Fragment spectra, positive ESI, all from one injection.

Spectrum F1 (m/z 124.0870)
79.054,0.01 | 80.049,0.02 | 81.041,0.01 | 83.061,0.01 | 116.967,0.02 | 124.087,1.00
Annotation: Composition C6H10N3+; not identified further. tR 724 s.

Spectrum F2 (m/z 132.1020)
78.999,0.07 | 86.098,1.00 [C5H12N+ (loss of CH2O2)] | 87.099,0.06 | 88.005,0.07 | 96.988,0.09 | 97.011,0.06 | 98.006,0.05 | 106.014,0.07 | 111.020,0.05 | 115.965,0.10 | 120.024,0.16 | 132.101,0.80 [C6H14NO2+ (precursor)]
Annotation: Ion C6H14NO2+, likely [M+H]+ of C6H13NO2; structure open. This scan alone may not settle the call. tR 726 s.
Candidates for C6H13NO2 [M+H]+, with the chance of each: Leucine, CC(C)CC(N)C(=O)O (47%) | Isoleucine, CCC(C)C(N)C(=O)O (6%) | other (47%)

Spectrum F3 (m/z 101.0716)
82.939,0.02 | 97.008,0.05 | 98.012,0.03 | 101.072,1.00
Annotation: Ion formula probably C4H9N2O+. This scan alone may not settle the call. tR 727 s.

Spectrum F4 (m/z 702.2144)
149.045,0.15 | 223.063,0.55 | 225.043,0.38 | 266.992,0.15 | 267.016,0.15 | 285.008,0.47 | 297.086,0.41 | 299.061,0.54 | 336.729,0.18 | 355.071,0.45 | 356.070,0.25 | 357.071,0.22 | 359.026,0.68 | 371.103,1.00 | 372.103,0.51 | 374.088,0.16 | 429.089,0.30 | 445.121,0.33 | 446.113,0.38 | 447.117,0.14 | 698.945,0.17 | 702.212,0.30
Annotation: Likely siloxane background ion. This scan alone may not settle the call. tR 728 s.

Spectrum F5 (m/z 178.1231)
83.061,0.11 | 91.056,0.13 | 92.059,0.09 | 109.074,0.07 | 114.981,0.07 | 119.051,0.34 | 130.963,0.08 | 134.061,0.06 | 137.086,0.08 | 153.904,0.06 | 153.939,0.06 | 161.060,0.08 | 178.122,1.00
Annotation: Ion C11H16NO+, likely [M+H]+ of C11H15NO; structure open. tR 731 s.

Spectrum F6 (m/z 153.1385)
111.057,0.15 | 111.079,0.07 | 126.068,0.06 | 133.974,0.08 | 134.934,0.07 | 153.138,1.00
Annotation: Composition C9H17N2+; not identified further. This scan alone may not settle the call. tR 732 s.

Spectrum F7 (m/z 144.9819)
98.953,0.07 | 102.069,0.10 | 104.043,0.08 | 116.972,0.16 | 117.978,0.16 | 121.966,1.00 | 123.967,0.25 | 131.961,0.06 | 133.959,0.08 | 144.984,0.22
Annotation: Likely inorganic or metal-containing ion. tR 738 s.

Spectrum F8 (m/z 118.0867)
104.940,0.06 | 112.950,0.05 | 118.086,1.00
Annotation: Ion formula probably C5H12NO2+. This scan alone may not settle the call. tR 743 s.

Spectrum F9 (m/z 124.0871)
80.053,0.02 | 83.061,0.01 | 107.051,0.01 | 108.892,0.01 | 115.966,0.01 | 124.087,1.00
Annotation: Composition C6H10N3+; not identified further. This scan alone may not settle the call. tR 745 s.

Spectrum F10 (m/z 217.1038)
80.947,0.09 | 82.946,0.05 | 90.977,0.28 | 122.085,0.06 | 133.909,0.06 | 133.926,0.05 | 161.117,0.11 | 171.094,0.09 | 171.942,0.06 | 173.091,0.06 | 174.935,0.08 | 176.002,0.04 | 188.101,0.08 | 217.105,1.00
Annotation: Likely inorganic or metal-containing ion. This scan alone may not settle the call. tR 750 s.

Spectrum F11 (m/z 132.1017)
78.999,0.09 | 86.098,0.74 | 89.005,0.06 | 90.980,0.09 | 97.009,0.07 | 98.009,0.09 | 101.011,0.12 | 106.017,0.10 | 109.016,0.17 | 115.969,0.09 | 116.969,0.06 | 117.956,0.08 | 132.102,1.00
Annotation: Ion C6H14NO2+, likely [M+H]+ of C6H13NO2; structure open. tR 760 s.

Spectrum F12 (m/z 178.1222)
92.050,0.06 [C6H6N+ (loss of C5H10O)] | 119.050,0.21 [C8H7O+ (loss of C3H9N)] | 123.092,0.09 | 138.080,0.04 | 150.127,0.07 [C10H16N+ (loss of CO)] | 153.977,0.05 | 163.082,0.11 | 178.122,1.00 [C11H16NO+ (precursor)]
Annotation: Ion formula probably C11H16NO+. tR 764 s.

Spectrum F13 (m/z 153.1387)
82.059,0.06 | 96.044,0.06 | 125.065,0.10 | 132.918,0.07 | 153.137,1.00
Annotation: Composition C9H17N2+; not identified further. This scan alone may not settle the call. tR 766 s.

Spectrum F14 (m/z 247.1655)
80.947,0.25 | 90.975,0.09 | 117.961,0.08 | 124.087,1.00 [C6H10N3+] | 151.989,0.05 | 156.102,0.12 | 177.105,0.08 | 191.095,0.09 | 202.116,0.12 | 204.977,0.10 | 206.139,0.16 [C10H16N5+ (loss of C2H3N)] | 208.817,0.08 | 222.989,0.13 | 230.886,0.15 | 231.111,0.09 | 245.128,0.06
Annotation: Ion formula probably C12H19N6+. This scan alone may not settle the call. tR 769 s.

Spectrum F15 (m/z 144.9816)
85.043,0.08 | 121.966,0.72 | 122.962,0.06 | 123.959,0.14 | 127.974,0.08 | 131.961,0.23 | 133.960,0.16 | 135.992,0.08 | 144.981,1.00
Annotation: Likely inorganic or metal-containing ion. tR 773 s.

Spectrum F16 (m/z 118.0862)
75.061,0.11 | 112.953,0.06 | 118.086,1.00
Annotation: Ion formula probably C5H12NO2+. This scan alone may not settle the call. tR 774 s.

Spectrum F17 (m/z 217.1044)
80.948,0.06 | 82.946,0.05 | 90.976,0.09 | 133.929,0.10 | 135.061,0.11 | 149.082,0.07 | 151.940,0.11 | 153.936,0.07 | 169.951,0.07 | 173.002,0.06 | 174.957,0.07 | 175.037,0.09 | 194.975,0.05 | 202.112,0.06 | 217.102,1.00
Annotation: Likely inorganic or metal-containing ion. This scan alone may not settle the call. tR 782 s.

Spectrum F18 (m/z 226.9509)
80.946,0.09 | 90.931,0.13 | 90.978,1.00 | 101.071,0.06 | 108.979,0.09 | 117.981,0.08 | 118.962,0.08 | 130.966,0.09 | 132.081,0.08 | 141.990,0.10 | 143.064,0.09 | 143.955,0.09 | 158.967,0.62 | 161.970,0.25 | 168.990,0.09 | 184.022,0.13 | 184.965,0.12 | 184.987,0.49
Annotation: Likely inorganic or metal-containing ion. tR 784 s.

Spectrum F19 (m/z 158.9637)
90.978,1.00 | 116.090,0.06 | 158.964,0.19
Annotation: Likely inorganic or metal-containing ion. This scan alone may not settle the call. tR 786 s.

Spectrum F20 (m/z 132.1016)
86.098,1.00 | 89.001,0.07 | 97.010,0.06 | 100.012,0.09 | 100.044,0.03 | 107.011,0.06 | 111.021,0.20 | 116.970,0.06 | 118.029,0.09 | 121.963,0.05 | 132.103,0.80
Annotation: Composition C6H14NO2+; not identified further. This scan alone may not settle the call. tR 795 s.

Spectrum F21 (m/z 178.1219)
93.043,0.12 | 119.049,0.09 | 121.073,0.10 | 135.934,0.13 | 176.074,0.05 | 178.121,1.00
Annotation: Ion formula probably C11H16NO+. This scan alone may not settle the call. tR 795 s.

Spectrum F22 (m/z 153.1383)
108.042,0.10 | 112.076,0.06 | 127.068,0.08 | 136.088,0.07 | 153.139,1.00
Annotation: Ion formula probably C9H17N2+. This scan alone may not settle the call. tR 799 s.

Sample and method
Mass spectrometer: maXis
Study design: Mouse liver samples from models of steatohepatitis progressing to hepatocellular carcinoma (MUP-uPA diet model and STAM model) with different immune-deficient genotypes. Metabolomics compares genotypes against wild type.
Run type: blank
Data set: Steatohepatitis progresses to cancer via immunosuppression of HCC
